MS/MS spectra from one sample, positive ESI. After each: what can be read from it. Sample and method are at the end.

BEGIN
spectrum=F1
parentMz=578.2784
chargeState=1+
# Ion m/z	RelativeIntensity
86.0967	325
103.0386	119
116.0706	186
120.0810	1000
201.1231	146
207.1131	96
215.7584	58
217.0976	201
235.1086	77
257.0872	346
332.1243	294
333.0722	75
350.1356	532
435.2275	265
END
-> Fragments with one fitting formula: 120.0810 C8H10N+, 116.0706 C5H10NO2+, 103.0386 C4H7O3+, 86.0967 C5H12N+. Elutes at 2.4 min.

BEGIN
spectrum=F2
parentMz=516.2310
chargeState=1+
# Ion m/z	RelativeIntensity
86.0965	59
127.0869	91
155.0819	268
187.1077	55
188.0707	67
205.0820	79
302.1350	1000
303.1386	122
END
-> Fragments with one fitting formula: 155.0819 C7H11N2O2+, 127.0869 C6H11N2O+, 86.0965 C5H12N+. Formula candidates: C21H34N5O10+ (96% of fragment height). Elutes at 1.1 min.

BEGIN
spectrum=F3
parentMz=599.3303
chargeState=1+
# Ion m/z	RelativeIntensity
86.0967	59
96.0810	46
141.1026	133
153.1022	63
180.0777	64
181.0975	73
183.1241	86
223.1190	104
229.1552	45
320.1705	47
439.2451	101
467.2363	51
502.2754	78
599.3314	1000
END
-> Fragments with one fitting formula: 141.1026 C7H13N2O+, 96.0810 C6H10N+, 86.0967 C5H12N+. Elutes at 2.3 min.

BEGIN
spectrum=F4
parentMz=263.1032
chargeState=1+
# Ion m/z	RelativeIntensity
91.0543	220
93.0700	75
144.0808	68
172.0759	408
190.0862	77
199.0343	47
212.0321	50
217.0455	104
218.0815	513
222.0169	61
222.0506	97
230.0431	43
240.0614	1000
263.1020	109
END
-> Losses from the precursor: CH3NO to 218.0815. Tentative composition C13H15N2O4+. This spectrum alone may not be enough to confirm it. Elutes at 2.6 min.
Ranked candidates for C13H14N2O4 [M+H]+: 2-acetamido-3-(2-oxo-1,3-dihydroindol-3-yl)propanoic acid, CC(=O)NC(CC1C(=O)Nc2ccccc21)C(=O)O, p=26%; CC(=O)N1C(C(=O)O)CC2(O)c3ccccc3NC12, p=11%; none of these, p=63%

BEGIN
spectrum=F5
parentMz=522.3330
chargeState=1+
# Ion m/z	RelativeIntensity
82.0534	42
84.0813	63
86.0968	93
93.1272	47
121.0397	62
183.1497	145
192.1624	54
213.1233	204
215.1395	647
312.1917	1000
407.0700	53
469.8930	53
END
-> Fragments with one fitting formula: 86.0968 C5H12N+, 84.0813 C5H10N+. Formula candidates: C31H44N3O4+ (85% of fragment height). Elutes at 2.4 min.

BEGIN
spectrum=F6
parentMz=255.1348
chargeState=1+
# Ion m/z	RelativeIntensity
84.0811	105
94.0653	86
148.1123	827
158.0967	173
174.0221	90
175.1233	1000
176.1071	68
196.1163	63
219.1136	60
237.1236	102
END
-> Losses from the precursor: H2O to 237.1236. Peaks explained: 237.1236 C12H17N2O3+, 175.1233 C11H15N2+, 158.0967 C11H12N+, 148.1123 C10H14N+, 94.0653 C6H8N+, 84.0811 C5H10N+. [M+H]+ of C12H18N2O4; best candidate, uncertain: pyrraline, NC(CCCCn1c(C=O)ccc1CO)C(=O)O. Likely class: Carboxylic acids and derivatives. Elutes at 0.8 min.
Ranked candidates for C12H18N2O4 [M+H]+: pyrraline, NC(CCCCn1c(C=O)ccc1CO)C(=O)O, p=70%; NC(CCCCc1cc(CO)[nH]c1C=O)C(=O)O, p=4%; none of these, p=26%

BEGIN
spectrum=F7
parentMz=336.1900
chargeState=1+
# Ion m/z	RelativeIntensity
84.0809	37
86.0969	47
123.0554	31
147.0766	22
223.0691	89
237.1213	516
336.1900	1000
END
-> Fragments: 237.1213 C10H18N2NaO3+, 223.0691 C8H12N2NaO4+, 147.0766 C5H11N2O3+, 123.0554 C6H7N2O+, 86.0969 C5H12N+, 84.0809 C5H10N+. Tentative composition C15H27N3NaO4+. Elutes at 1.9 min.

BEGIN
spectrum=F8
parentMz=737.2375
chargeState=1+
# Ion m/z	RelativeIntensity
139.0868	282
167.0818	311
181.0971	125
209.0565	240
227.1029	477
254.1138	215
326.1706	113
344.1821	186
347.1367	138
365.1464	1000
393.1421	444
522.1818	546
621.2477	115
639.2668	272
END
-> Fragments with one fitting formula: 167.0818 C8H11N2O2+, 139.0868 C7H11N2O+. Formula candidates: C37H41N2O12S+ (100% of fragment height). Elutes at 1.6 min.

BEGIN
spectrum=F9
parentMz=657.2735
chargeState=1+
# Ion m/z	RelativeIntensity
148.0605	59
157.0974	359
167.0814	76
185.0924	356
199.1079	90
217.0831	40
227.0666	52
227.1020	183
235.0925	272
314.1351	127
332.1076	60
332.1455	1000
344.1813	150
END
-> Ion C27H41N6O13+, likely [M+H]+ of C27H40N6O13; structure open. This scan alone may not settle the call. Elutes at 1.8 min.
Ranked candidates for C27H40N6O13 [M+H]+: CC(C)C(NC(=O)C(CC(=O)O)NC(=O)C1CCC(=O)N1)C(=O)N1CCCC1C(=O)NC(CO)C(=O)NC(CCC(=O)O)C(=O)O (in silico), p=18%; none of these, p=82%

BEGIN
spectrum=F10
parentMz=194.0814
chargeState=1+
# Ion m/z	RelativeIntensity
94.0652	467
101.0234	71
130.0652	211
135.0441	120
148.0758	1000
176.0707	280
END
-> Losses from the precursor: H2O to 176.0707, CH2O2 to 148.0758, CH2O2 + H2O to 130.0652. Assigned ions: 176.0707 C10H10NO2+, 148.0758 C9H10NO+, 135.0441 C8H7O2+, 130.0652 C9H8N+, 101.0234 C4H5O3+, 94.0652 C6H8N+. [M+H]+ of C10H11NO3; best candidate, uncertain: 4-Anilino-4-oxobutanoic acid, O=C(O)CCC(=O)Nc1ccccc1. Elutes at 2.7 min.
Ranked candidates for C10H11NO3 [M+H]+: 4-Anilino-4-oxobutanoic acid, O=C(O)CCC(=O)Nc1ccccc1, p=57%; none of these, p=43%

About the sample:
Organism or sample type: Bacillus subtilis
Mass spectrometer: Q Exactive
Preparation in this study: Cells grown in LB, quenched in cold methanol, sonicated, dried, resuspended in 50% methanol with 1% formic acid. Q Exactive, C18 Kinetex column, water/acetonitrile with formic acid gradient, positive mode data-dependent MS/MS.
Title: Bacillus-Fungus interaction IV
Tags: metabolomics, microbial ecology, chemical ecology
